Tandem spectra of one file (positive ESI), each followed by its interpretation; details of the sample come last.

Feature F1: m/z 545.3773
(81.0696,9) "C6H9+"
(95.0855,10) "C7H11+"
(105.0697,9) "C8H9+"
(109.1008,9) "C8H13+"
(119.0856,13) "C9H11+"
(121.1011,12) "C9H13+"
(133.1012,100) "C10H13+"
(143.0847,8) "C11H11+"
(145.1013,11) "C11H13+"
(157.1013,18) "C12H13+"
(159.1165,8) "C12H15+"
(161.0957,9) "C11H13O+"
(169.1009,9) "C13H13+"
(171.1171,15) "C13H15+"
(173.1327,17) "C13H17+"
(183.1162,9) "C14H15+"
(195.1162,8) "C15H15+"
(197.1319,8) "C15H17+"
(199.1469,8)
(203.1437,13) "C14H19O+"
(209.1322,11) "C16H17+"
(545.3762,21) "C40H49O+ (precursor)"
Likely formula C40H48O ([M+H]+, ion C40H49O+). Likely class: Prenol lipids. RT = 1352 s

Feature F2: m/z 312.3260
(88.0755,3) "C4H10NO+"
(102.0912,2) "C5H12NO+"
(116.1073,1) "C6H14NO+"
(303.0247,1)
(312.3262,100) "C20H42NO+ (precursor)"
Likely formula C20H41NO ([M+H]+, ion C20H42NO+). RT = 1327 s.
Candidates for C20H41NO [M+H]+, with the chance of each: 4-hexadecylmorpholine, CCCCCCCCCCCCCCCCN1CCOCC1 (37%) | Icosanamide, CCCCCCCCCCCCCCCCCCCC(N)=O (9%) | N-octadecylacetamide, CCCCCCCCCCCCCCCCCCNC(C)=O (6%) | N-hexadecylbutanamide, CCCCCCCCCCCCCCCCNC(=O)CCC (3%) | not listed (45%)

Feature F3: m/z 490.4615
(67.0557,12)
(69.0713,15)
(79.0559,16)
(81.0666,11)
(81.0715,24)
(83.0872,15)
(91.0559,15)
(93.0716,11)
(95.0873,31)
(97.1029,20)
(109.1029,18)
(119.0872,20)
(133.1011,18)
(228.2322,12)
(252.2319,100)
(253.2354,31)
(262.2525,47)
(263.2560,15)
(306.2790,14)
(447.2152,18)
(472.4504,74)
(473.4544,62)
Probably Cer 32:2;O2, C32H61NO3, as [M+H-H2O]+. RT = 1290 s

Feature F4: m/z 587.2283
(455.2231,23)
(456.2300,11) "C31H28N4+•"
(481.2030,14) "C32H25N4O+"
(482.2098,28)
(483.2178,72)
(484.2240,33)
(485.2399,3)
(486.2135,4)
(487.2127,14) "C31H27N4O2+"
(496.1911,10) "C34H26NO3+ (loss of CH5N3O2)"
(499.2118,11) "C32H27N4O2+ (loss of C3H4O3)"
(500.2195,15)
(501.2398,4)
(511.1488,6)
(511.2122,100) "C33H27N4O2+ (loss of C2H4O3)"
(512.2231,11)
(513.2053,7)
(514.2460,4)
(527.2070,55) "C33H27N4O3+ (loss of C2H4O2)"
(528.2101,9)
(543.2385,39) "C34H31N4O3+ (loss of CO2)"
(544.2527,4)
Tentative composition C35H31N4O5+. A better scan would help confirm this. RT = 1281 s.
Candidates for C35H30N4O5 [M+H]+, with the chance of each: C=CC1=C(C)c2cc3[nH]c(c(C=CC(=O)O)c3C)c3c4nc(cc5[nH]c(cc1n2)c(C)c5C=C)C(C)=C4C(=O)C3C(=O)OC (27%) | not listed (73%)

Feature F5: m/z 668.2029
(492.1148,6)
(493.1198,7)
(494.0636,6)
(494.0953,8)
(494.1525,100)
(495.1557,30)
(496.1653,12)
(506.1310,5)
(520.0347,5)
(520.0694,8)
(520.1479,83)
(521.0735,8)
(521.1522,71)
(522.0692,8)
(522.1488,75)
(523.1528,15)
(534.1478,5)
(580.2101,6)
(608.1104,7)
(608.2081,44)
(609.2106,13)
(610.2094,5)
Candidate ion formulas, none certain: C34H33F3N3O6S+ (97% of fragment height). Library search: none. RT = 1332 s

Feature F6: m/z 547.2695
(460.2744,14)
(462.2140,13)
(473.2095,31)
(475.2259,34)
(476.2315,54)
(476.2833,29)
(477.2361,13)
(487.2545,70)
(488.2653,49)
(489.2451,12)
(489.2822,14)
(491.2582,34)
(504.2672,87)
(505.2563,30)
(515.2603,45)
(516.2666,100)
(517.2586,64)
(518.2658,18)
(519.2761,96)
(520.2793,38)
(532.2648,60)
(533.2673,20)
Neutral losses: CH2O to 517.2586. Formula: undetermined. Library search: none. RT = 1331 s

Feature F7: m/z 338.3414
(69.0697,61) "C5H9+"
(71.0853,34) "C5H11+"
(81.0697,43) "C6H9+"
(83.0853,85) "C6H11+"
(95.0853,60) "C7H11+"
(97.0646,28) "C6H9O+"
(97.1010,100) "C7H13+"
(100.0754,37) "C5H10NO+"
(109.1010,47) "C8H13+"
(111.0803,37) "C7H11O+"
(111.1167,56) "C8H15+"
(114.0912,51) "C6H12NO+"
(121.1012,49) "C9H13+"
(123.1166,26) "C9H15+"
(125.0961,26) "C8H13O+"
(128.1068,36) "C7H14NO+"
(135.1167,60) "C10H15+"
(149.1325,51) "C11H17+"
(163.1479,31) "C12H19+"
(303.3046,45) "C22H39+ (loss of H2O + NH3)"
(321.3156,34) "C22H41O+ (loss of NH3)"
(338.3416,56) "C22H44NO+ (precursor)"
Likely formula C22H43NO ([M+H]+, ion C22H44NO+). RT = 1339 s

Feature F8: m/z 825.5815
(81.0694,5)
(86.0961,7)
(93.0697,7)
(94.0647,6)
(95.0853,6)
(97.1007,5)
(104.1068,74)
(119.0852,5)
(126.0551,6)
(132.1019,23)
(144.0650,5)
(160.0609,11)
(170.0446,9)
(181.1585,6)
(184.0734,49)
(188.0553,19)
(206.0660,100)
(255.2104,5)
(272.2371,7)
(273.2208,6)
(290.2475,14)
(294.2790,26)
Low-mass fragments fit 170.0446 C7H8NO4+, 160.0609 C6H10NO4+, 144.0650 C6H10NO3+, 132.1019 C6H14NO2+, 126.0551 C6H8NO2+, 119.0852 C9H11+, 104.1068 C5H14NO+, 97.1007 C7H13+, 95.0853 C7H11+, 94.0647 C6H8N+, 93.0697 C7H9+, 86.0961 C5H12N+, 81.0694 C6H9+. Possible markers: 104.1068 (choline). Formula: undetermined. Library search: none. RT = 1248 s

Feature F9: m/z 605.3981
(105.0700,10) "C8H9+"
(119.0852,17) "C9H11+"
(121.1012,15) "C9H13+"
(133.1012,100) "C10H13+"
(143.0857,8) "C11H11+"
(145.1016,12) "C11H13+"
(157.1015,12) "C12H13+"
(159.1167,9) "C12H15+"
(161.0967,10) "C11H13O+"
(169.1018,8) "C13H13+"
(171.1163,12) "C13H15+"
(173.1330,13) "C13H17+"
(195.1177,7) "C15H15+"
(199.1486,8) "C15H19+"
(203.1434,10) "C14H19O+"
(207.1172,8) "C16H15+"
(209.1335,10)
(221.1333,9) "C17H17+"
(235.1485,9) "C18H19+"
(263.1811,7)
(273.1647,8) "C21H21+"
(545.2737,12)
Tentative composition C42H53O3+. RT = 1351 s

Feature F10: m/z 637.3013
(459.2168,8)
(460.2222,4) "C27H30N3O4+"
(485.2345,5) "C32H29N4O+"
(503.2440,6)
(513.2297,3)
(514.2347,3)
(517.2590,3)
(535.2712,13) "C33H35N4O3+"
(536.2736,5)
(545.1504,5)
(545.1862,8)
(545.2545,100) "C34H33N4O3+ (loss of C3H8O3)"
(546.1893,3)
(546.2577,37)
(563.2651,13) "C34H35N4O4+ (loss of C3H6O2)"
(564.2858,5) "C35H38N3O4+ (loss of C2H3NO2)"
(573.1789,2)
(573.2673,26)
(574.2704,10)
(577.2999,3)
(605.2963,6)
(606.2994,2)
Tentative composition C37H41N4O6+. A better scan would help confirm this. RT = 1319 s

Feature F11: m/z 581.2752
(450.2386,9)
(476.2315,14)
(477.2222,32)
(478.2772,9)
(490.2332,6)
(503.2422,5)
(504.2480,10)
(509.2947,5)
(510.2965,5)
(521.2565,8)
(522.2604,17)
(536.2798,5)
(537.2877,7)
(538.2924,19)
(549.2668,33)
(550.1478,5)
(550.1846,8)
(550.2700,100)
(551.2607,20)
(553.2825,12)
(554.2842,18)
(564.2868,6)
Tentative composition C34H37N4O5+. A better scan would help confirm this. RT = 1282 s

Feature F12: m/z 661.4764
(110.0215,5) "C3H5NNaO2+"
(128.0318,51) "C3H7NNaO3+"
(316.2277,2)
(334.2350,44) "C18H33NNaO3+"
(335.2379,8)
(348.2511,7) "C19H35NNaO3+"
(359.2679,8) "C20H36N2NaO2+"
(403.2565,18) "C21H36N2NaO4+"
(404.2580,5)
(421.2204,6) "C21H34NaO7+"
(421.2672,100) "C21H38N2NaO5+"
(422.2707,16)
(435.2832,14) "C22H40N2NaO5+"
(528.4546,6)
(529.4592,3)
(556.4520,5)
(574.3735,8)
(574.4651,63)
(575.4680,20)
(599.4981,4)
(643.4943,6)
(644.4988,3)
Tentatively CC(C)CCCCCCCC=CCCC(=O)OC(CCCCCCCCCCC(C)C)CC(=O)NCC(=O)NC(CO)C(=O)O or a related isomer (C36H66N2O7, [M+Na]+). Likely class: Carboxylic acids and derivatives. RT = 1364 s.
Candidates for C36H66N2O7 [M+Na]+, with the chance of each: CC(C)CCCCCCCC=CCCC(=O)OC(CCCCCCCCCCC(C)C)CC(=O)NCC(=O)NC(CO)C(=O)O (52%) | CCCCCC=CCCCCCCCC(=O)OC(CCCCCCCC)CCCCCCC(=O)NCC(=O)NC(CO)C(=O)O (9%) | not listed (39%)

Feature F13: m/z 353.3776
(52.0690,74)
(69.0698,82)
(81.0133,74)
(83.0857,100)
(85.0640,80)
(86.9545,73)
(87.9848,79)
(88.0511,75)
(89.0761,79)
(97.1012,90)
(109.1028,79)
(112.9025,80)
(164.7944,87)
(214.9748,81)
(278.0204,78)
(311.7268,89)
Tentative composition C24H49O+. A better scan would help confirm this. RT = 1345 s

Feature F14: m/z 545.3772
(109.1010,10) "C8H13+"
(119.0856,15) "C9H11+"
(121.1011,23) "C9H13+"
(133.1012,66) "C10H13+"
(145.1013,15) "C11H13+"
(157.1014,17) "C12H13+"
(159.1169,13) "C12H15+"
(161.0958,16) "C11H13O+"
(171.1169,16) "C13H15+"
(173.1327,19) "C13H17+"
(183.1166,10) "C14H15+"
(185.1327,11) "C14H17+"
(189.1279,10) "C13H17O+"
(203.1431,20) "C14H19O+"
(209.1325,18) "C16H17+"
(235.1485,10) "C18H19+"
(277.1957,10) "C21H25+"
(355.2415,11) "C27H31+"
(456.2358,11)
(457.2411,14)
(501.2271,12)
(545.3781,100) "C40H49O+ (precursor)"
Likely formula C40H48O ([M+H]+, ion C40H49O+). Likely class: Prenol lipids. RT = 1261 s

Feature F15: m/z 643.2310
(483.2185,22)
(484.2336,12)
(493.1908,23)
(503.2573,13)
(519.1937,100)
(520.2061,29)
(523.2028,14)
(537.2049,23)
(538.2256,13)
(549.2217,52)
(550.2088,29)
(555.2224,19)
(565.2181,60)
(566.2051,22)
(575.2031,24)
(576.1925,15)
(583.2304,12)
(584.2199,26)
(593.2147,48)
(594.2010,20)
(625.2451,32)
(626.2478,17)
Formula: undetermined. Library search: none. RT = 1308 s

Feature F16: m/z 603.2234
(444.2417,6)
(471.2190,11)
(472.2281,7) "C33H30NO2+"
(482.2102,10)
(483.2266,9)
(484.1889,10)
(488.2228,8) "C33H30NO3+"
(497.1981,8) "C32H25N4O2+"
(498.1471,9)
(498.2049,90)
(499.1544,9)
(499.2128,100)
(500.2206,11)
(520.2264,12)
(526.2158,6)
(527.1101,5)
(527.1457,7)
(527.2078,77) "C33H27N4O3+ (loss of C2H4O3)"
(529.2037,15)
(543.2200,9)
(544.2162,7)
(548.2072,9) "C34H30NO6+ (loss of CHN3)"
Tentative composition C35H31N4O6+. RT = 1253 s.
Candidates for C35H30N4O6 [M+H]+, with the chance of each: C=CC1=C(C)c2cc3[nH]c(cc4nc(c5c6[nH]c(cc1n2)c(C)c6C(=O)C5(O)C(=O)OC)C(C=CC(=O)O)=C4C)c(C)c3C=C (42%) | C=CC1=C(C)C2=NC1=CC1=C(C)C3=C(O)C(C(=O)OC)C(=C4N=C(C=c5[nH]c(c(C=C)c5C)=C2)C(C)=C4C=CC2(O)OO2)C3=N1 (4%) | not listed (54%)

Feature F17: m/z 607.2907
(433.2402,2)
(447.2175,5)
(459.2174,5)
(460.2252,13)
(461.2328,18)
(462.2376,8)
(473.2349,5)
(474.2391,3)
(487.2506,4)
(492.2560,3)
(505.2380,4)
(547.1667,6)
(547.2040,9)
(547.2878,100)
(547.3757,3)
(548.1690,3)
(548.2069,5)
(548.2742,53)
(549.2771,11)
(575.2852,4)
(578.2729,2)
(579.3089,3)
Likely formula C36H38N4O5 ([M+H]+, ion C36H39N4O5+). RT = 1312 s

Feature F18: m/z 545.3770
(107.0857,10) "C8H11+"
(119.0854,11) "C9H11+"
(121.1012,15) "C9H13+"
(133.1011,100) "C10H13+"
(135.1161,9) "C10H15+"
(145.1012,15) "C11H13+"
(157.1018,19) "C12H13+"
(159.1170,12) "C12H15+"
(161.0952,11) "C11H13O+"
(171.1164,19) "C13H15+"
(173.1321,18) "C13H17+"
(185.1328,11) "C14H17+"
(197.1322,16) "C15H17+"
(203.1426,12) "C14H19O+"
(209.1319,24) "C16H17+"
(458.2510,17)
(472.2244,29)
(473.2440,12)
(485.2351,37)
(486.2506,11)
(503.2532,9)
(517.2633,31)
Tentative composition C40H49O+. RT = 1320 s

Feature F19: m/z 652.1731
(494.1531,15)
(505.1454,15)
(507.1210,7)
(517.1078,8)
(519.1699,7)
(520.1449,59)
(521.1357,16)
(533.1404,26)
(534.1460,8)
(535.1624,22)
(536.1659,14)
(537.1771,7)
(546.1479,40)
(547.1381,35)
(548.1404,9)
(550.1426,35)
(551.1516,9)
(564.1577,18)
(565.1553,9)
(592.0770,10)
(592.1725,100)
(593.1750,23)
Candidate ion formulas, none certain: C33H29F3N3O6S+ (97% of fragment height). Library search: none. RT = 1262 s

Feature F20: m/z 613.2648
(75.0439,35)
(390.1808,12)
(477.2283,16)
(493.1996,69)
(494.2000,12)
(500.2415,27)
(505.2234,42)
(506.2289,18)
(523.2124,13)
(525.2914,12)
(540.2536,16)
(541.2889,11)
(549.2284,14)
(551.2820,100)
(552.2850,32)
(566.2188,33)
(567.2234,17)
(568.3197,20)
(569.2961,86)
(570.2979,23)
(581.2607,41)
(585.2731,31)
Tentative composition C34H37N4O7+. A better scan would help confirm this. RT = 1263 s

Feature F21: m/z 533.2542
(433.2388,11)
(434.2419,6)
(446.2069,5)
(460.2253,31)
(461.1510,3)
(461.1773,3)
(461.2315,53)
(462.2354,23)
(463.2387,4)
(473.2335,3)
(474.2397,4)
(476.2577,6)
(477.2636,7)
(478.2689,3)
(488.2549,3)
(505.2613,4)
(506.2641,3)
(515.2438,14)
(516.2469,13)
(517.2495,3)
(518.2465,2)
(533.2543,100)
Likely formula C33H32N4O3 ([M+H]+, ion C33H33N4O3+). RT = 1278 s

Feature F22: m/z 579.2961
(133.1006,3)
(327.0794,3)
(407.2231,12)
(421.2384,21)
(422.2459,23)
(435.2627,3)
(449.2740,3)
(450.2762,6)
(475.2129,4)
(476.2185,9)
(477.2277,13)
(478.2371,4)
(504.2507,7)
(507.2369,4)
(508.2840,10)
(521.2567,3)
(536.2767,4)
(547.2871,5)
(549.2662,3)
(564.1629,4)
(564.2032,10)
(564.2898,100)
Ion formula C35H39N4O4+; adduct and structure open. A better scan would help confirm this. RT = 1352 s

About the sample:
Source given for the study: environmental samples
Instrument: Q Exactive
Preparation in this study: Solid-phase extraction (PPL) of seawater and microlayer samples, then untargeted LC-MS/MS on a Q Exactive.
Sample: extract: solid-phase extraction (PPL); setting: seaspray mesocosm; material: total organic matter
Project: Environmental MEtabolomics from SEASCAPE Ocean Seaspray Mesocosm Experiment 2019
